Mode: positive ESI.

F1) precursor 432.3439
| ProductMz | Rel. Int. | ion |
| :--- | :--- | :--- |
| 85.0999 | 403 | C6H13+ |
| 86.0999 | 391 |  |
| 95.0865 | 403 |  |
| 98.9504 | 328 |  |
| 98.9835 | 3657 |  |
| 120.0795 | 567 | C8H10N+ |
| 165.0736 | 366 |  |
| 165.0907 | 580 | C10H13O2+ |
| 166.0457 | 895 |  |
| 166.0865 | 2106 | C9H12NO2+ |
| 176.0883 | 492 |  |
| 188.1181 | 303 |  |
| 193.1570 | 416 | C13H21O+ |
| 195.1191 | 403 |  |
| 263.2304 | 378 |  |
| 283.2637 | 416 | C18H35O2+ |
| 311.2923 | 10000 | C20H39O2+ |
| 312.2960 | 1438 |  |
| 355.2628 | 328 |  |
| 395.3243 | 303 |  |
| 413.3409 | 391 |  |
| 430.3810 | 1085 |  |
Result: Ion C27H46NO3+, likely [M+H]+ of C27H45NO3; structure open. A better scan would help confirm this. Estimated probability 0.84. Observed at 8.0 min.
Candidates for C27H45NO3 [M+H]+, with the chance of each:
- 0.08 Cc1cc(O)c(N=O)c2c1OC(C)(CCCC(C)CCCC(C)CCCC(C)C)CC2
- 0.03 N-Stearoyl phenylalanine, CCCCCCCCCCCCCCCCCC(=O)NC(Cc1ccccc1)C(=O)O
- 0.89 something else

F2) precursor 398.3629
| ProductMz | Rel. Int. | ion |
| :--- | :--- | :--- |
| 86.0955 | 10000 | C5H12N+ |
| 97.1004 | 584 | C7H13+ |
| 98.9806 | 383 |  |
| 109.0935 | 438 |  |
| 121.1022 | 529 |  |
| 129.0927 | 383 |  |
| 132.1000 | 9834 | C6H14NO2+ |
| 133.1054 | 2043 |  |
| 137.1212 | 438 |  |
| 149.1309 | 402 | C11H17+ |
| 150.1080 | 602 |  |
| 213.1609 | 402 |  |
| 267.2596 | 1277 |  |
| 307.2184 | 456 |  |
| 336.3142 | 456 |  |
| 352.3570 | 456 | C23H46NO+ |
| 364.7123 | 475 |  |
| 380.3615 | 730 |  |
| 381.3408 | 511 |  |
| 382.4179 | 547 |  |
| 396.4572 | 931 |  |
| 398.3626 | 6294 | C24H48NO3+ (precursor) |
Result: Ion C24H48NO3+, likely [M+H]+ of C24H47NO3; structure open. A better scan would help confirm this. Estimated probability 0.92. Observed at 8.0 min.
Candidates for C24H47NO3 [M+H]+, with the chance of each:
- 0.28 4-methyl-2-(octadecanoylamino)pentanoic acid, CCCCCCCCCCCCCCCCCC(=O)NC(CC(C)C)C(=O)O
- 0.16 2-(octadecanoylamino)hexanoic acid, CCCCCCCCCCCCCCCCCC(=O)NC(CCCC)C(=O)O
- 0.56 something else

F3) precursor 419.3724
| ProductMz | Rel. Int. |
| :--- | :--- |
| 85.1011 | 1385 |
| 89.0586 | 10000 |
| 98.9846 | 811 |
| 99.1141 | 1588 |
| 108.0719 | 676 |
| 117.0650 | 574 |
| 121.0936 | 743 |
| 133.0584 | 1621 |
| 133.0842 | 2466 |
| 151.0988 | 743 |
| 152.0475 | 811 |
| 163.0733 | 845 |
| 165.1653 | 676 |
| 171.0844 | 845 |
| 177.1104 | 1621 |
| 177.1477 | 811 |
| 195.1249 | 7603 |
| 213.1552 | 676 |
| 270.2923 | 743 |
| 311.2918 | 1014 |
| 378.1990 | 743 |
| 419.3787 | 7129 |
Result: Fragments with one fitting formula: 89.0586 C4H9O2+, 85.1011 C6H13+. Observed at 7.9 min.

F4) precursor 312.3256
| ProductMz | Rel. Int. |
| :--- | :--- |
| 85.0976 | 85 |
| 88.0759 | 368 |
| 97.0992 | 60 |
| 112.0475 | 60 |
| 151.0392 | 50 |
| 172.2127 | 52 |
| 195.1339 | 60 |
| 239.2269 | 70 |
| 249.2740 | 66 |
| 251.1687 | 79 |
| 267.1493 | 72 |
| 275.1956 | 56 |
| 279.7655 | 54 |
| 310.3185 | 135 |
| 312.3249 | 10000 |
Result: Ion C20H42NO+, likely [M+H]+ of C20H41NO; structure open. Observed at 8.0 min.

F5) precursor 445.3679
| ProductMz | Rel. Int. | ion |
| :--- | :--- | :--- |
| 95.0859 | 807 | C7H11+ |
| 149.0994 | 919 |  |
| 155.0857 | 600 | C12H11+ |
| 161.1324 | 582 | C12H17+ |
| 163.1085 | 1257 |  |
| 164.0851 | 1464 |  |
| 165.0897 | 10000 | C10H13O2+ |
| 166.0918 | 807 |  |
| 189.1636 | 600 | C14H21+ |
| 191.1077 | 1050 |  |
| 205.1195 | 994 |  |
| 229.2512 | 600 | C15H33O+ |
| 231.1347 | 638 |  |
| 289.2056 | 694 |  |
| 371.2841 | 600 |  |
| 409.3394 | 600 |  |
| 410.3510 | 826 |  |
| 427.3569 | 9287 | C29H47O2+ |
| 428.3615 | 6396 | C29H48O2+• |
| 429.3630 | 2477 |  |
| 443.2923 | 732 |  |
| 443.3362 | 863 |  |
Result: Ion C29H49O3+, likely [M+H]+ of C29H48O3; structure open. A better scan would help confirm this. Estimated probability 0.73. Observed at 8.0 min.

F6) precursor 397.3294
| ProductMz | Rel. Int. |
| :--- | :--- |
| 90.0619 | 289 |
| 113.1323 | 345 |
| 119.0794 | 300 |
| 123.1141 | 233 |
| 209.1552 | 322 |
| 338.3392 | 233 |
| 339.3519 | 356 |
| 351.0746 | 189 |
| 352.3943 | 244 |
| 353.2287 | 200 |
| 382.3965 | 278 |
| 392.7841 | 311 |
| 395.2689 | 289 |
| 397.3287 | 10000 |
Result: Ion formula probably C22H46NaO4+. Another ion of the same compound would help confirm this. Observed at 7.9 min.

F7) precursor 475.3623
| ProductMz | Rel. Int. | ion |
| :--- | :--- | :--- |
| 87.0447 | 317 |  |
| 98.9837 | 1465 |  |
| 199.1329 | 374 |  |
| 311.2938 | 10000 | C20H39O2+ |
| 312.2986 | 1376 |  |
| 313.3026 | 381 |  |
Result: [M+H]+ of C26H50O7; a weak lead is 2-[2-[2-(2-octadecanoyloxyethoxy)ethoxy]ethoxy]acetic acid, CCCCCCCCCCCCCCCCCC(=O)OCCOCCOCCOCC(=O)O or something close to it. Estimated probability 0.65. Observed at 8.0 min.
Candidates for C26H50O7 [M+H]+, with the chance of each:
- 0.65 2-[2-[2-(2-octadecanoyloxyethoxy)ethoxy]ethoxy]acetic acid, CCCCCCCCCCCCCCCCCC(=O)OCCOCCOCCOCC(=O)O
- 0.35 something else

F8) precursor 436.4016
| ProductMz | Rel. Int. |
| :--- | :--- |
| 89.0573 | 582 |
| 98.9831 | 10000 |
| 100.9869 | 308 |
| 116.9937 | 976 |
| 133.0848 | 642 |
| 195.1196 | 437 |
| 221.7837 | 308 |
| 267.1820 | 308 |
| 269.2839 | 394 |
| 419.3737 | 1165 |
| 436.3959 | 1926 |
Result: Ion formula probably C24H54NO5+. A better scan would help confirm this. Much of the strong signal is not assigned to this ion. Observed at 7.9 min.

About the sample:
Organism or sample type: Homo sapiens
Instrument: maXis impact HD
Preparation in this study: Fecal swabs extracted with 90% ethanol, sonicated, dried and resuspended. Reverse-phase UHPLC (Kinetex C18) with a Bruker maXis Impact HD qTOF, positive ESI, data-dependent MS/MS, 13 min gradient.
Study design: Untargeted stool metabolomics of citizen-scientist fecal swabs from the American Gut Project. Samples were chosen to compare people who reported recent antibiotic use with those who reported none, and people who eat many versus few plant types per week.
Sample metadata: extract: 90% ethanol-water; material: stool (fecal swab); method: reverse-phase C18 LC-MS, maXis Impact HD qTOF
Project: American Gut Phase 1 - Metabolomics
Tags: human, stool, fecal, metabolome
Accession: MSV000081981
